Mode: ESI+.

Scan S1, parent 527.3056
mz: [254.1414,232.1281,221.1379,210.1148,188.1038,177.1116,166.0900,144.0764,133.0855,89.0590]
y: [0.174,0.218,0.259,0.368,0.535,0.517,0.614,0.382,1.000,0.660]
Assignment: Best ion formula, uncertain: C24H47O12+. This scan alone may not settle the call. Observed at 199 s.

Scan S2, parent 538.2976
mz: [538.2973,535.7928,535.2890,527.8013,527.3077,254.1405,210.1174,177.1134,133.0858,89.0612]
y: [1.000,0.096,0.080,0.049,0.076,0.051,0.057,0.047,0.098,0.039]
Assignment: Best ion formula, uncertain: C26H45NNaO9+. This ion alone may not settle the call. Observed at 199 s.

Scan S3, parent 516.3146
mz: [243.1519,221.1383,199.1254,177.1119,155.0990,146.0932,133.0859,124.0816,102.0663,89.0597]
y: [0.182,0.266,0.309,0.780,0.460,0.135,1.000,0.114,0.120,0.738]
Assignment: Best ion formula, uncertain: C26H46NO9+. This scan alone may not settle the call. Observed at 199 s.
